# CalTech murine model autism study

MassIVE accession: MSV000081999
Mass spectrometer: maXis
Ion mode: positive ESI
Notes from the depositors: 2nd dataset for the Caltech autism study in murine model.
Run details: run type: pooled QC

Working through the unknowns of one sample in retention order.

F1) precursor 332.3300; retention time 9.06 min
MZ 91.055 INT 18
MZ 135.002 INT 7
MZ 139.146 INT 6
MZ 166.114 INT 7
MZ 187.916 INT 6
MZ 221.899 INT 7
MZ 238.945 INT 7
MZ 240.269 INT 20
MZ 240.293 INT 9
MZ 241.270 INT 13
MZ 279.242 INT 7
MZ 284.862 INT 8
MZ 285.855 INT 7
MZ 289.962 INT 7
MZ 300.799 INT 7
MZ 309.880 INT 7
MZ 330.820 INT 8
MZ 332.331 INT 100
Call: Likely Benzyl-dimethyl-tetradecylammonium, CCCCCCCCCCCCCC[N+](C)(C)Cc1ccccc1 or a close isomer (C23H42N, [M]+).

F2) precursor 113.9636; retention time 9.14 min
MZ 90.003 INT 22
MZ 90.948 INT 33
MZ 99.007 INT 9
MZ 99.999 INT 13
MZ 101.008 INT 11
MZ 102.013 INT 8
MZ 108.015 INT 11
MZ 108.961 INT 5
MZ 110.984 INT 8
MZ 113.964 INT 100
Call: Probably not a sample metabolite as such: iron adduct ion, FeC2H4NO+. A better scan would help confirm this.

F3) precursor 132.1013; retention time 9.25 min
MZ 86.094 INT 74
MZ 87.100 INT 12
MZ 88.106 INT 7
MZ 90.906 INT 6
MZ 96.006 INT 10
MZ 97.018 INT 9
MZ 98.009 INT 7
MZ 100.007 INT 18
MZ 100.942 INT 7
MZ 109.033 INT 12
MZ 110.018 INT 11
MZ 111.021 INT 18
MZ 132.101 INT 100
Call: Composition C6H14NO2+; not identified further.

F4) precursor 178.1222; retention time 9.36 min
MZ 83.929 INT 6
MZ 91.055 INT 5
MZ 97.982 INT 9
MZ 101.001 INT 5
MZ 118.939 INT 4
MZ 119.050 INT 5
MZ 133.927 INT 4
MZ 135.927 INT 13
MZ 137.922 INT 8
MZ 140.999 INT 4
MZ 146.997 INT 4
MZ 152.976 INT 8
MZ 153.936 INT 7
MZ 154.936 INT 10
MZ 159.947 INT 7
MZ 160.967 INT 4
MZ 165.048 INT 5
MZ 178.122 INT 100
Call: Tentative composition C11H16NO+.

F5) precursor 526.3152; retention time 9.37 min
MZ 106.051 INT 22
MZ 155.013 INT 17
MZ 165.958 INT 10
MZ 204.196 INT 11 C11H26NO2+
MZ 218.909 INT 9
MZ 260.048 INT 18
MZ 312.014 INT 10
MZ 341.305 INT 100 C21H41O3+
MZ 354.303 INT 18
MZ 371.075 INT 8
MZ 421.276 INT 8
MZ 422.238 INT 8
MZ 485.098 INT 8
MZ 485.162 INT 7
MZ 491.851 INT 8
MZ 518.786 INT 8
MZ 524.370 INT 19
MZ 526.311 INT 25 C24H49NO9P+ precursor
Call: Probably LPS 18:0, C24H48NO9P, as [M+H]+.

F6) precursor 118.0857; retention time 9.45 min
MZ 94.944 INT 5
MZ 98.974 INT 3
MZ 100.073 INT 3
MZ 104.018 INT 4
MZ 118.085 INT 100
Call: Composition C5H12NO2+; not identified further.

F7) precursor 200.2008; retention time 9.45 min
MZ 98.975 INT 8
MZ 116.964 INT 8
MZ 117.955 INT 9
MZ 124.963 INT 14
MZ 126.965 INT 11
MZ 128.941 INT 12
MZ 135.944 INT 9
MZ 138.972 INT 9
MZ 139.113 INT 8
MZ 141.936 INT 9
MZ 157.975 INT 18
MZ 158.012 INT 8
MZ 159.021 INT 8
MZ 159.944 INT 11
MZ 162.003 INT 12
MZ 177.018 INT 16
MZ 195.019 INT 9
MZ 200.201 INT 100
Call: Tentative composition C12H26NO+.

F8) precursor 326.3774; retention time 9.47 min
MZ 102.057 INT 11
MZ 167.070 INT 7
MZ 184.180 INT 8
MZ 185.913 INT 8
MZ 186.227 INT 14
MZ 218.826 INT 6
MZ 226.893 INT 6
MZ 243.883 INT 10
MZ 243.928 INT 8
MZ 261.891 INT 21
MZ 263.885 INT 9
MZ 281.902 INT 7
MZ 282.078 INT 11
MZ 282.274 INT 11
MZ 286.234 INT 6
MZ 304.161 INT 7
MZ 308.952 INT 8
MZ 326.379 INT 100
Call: Tentative composition C22H48N+. A better scan would help confirm this.

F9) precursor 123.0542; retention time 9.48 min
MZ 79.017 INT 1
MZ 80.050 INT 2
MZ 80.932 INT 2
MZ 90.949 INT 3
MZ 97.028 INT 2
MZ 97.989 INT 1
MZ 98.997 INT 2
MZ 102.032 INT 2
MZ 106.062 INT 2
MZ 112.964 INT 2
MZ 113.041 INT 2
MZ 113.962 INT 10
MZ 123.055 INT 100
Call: Tentative composition C6H7N2O+. A better scan would help confirm this.

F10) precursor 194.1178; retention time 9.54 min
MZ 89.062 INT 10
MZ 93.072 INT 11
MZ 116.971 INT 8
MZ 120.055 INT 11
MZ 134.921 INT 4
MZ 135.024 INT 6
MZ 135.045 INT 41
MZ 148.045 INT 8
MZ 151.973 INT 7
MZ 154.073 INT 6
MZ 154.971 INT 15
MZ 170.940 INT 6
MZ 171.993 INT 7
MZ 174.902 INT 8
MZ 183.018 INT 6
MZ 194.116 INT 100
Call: Tentative composition C11H16NO2+.

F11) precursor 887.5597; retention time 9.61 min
MZ 184.071 INT 7
MZ 193.119 INT 5
MZ 313.202 INT 5 C17H29O5+
MZ 341.306 INT 6 C21H41O3+
MZ 371.958 INT 4
MZ 425.340 INT 4
MZ 468.792 INT 5
MZ 527.824 INT 5
MZ 563.508 INT 8
MZ 583.286 INT 5 C26H48O12P+
MZ 627.534 INT 100 C41H71O4+
MZ 628.537 INT 31
MZ 628.882 INT 4
MZ 629.552 INT 14 C41H73O4+
MZ 761.025 INT 7
MZ 824.861 INT 7
MZ 850.523 INT 5
MZ 869.504 INT 4
Call: Probably PI 38:4, C47H83O13P, as [M+H]+.

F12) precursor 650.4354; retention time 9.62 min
MZ 116.033 INT 2
MZ 143.055 INT 2
MZ 168.026 INT 2
MZ 184.073 INT 100 C5H15NO4P+
MZ 185.076 INT 8
MZ 211.911 INT 2
MZ 292.350 INT 2
MZ 349.260 INT 2
MZ 355.958 INT 2
MZ 373.888 INT 2
MZ 422.201 INT 2
MZ 451.776 INT 2
MZ 458.284 INT 2
MZ 528.334 INT 2
MZ 549.371 INT 2
MZ 551.874 INT 2
MZ 621.894 INT 2
MZ 650.436 INT 43 C33H65NO9P+ precursor
Call: A weak lead: PC 25:1;O, C33H64NO9P, [M+H]+.

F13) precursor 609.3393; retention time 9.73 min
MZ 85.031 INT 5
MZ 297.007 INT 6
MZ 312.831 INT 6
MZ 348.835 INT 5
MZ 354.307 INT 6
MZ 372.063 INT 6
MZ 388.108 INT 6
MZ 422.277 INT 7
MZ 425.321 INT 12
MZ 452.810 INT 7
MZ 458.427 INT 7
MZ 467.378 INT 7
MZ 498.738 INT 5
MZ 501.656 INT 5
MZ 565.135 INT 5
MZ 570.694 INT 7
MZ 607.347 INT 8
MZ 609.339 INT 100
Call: Tentative composition C34H50NaO8+. Another ion of the same compound would help confirm this.

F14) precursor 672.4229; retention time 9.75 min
MZ 146.981 INT 14 C2H5NaO4P+
MZ 173.126 INT 11
MZ 181.143 INT 10
MZ 184.072 INT 15
MZ 233.059 INT 11
MZ 268.068 INT 11
MZ 298.000 INT 12
MZ 361.931 INT 15
MZ 396.040 INT 11
MZ 398.421 INT 10
MZ 489.357 INT 91
MZ 490.348 INT 13 C27H49NNaO5+
MZ 510.371 INT 10
MZ 590.372 INT 20
MZ 610.074 INT 12
MZ 613.347 INT 60 C30H55NaO9P+
MZ 614.364 INT 17
MZ 672.425 INT 100 C33H64NNaO9P+ precursor
Call: Probably PC 25:1;O, C33H64NO9P, as [M+Na]+.

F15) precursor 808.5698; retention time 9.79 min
MZ 184.073 INT 100 C5H15NO4P+
MZ 367.004 INT 9
MZ 453.810 INT 13
MZ 513.589 INT 9
MZ 517.822 INT 9
MZ 546.981 INT 8
MZ 583.870 INT 9
MZ 603.532 INT 16 C39H71O4+
MZ 616.789 INT 10
MZ 623.482 INT 10 C37H67O7+
MZ 623.516 INT 19 C38H72O4P+
MZ 625.514 INT 19
MZ 660.051 INT 9
MZ 672.416 INT 8
MZ 749.499 INT 10 C39H74O11P+
MZ 804.566 INT 16
MZ 806.525 INT 9
MZ 806.564 INT 15
Call: Likely formula C42H82NO11P ([M+H]+, ion C42H83NO11P+). Class: Glycerophospholipids.
Ranked candidates: CCCCCCCCCCCCCCCC(=O)OCC(COP(=O)([O-])OCC[N+](C)(C)C)OC(=O)CCCCCCCC1OOC(CCCCCCCC)O1 as [M+H]+ (0.44) | CCCCCCCCCCCCCCCC(=O)OCC(COP(=O)(O)OCC[N+](C)(C)C)OC(=O)CCCCCCCC1OOOC1CCCCCCCC as [M]+ (0.04) | none of these (0.52)
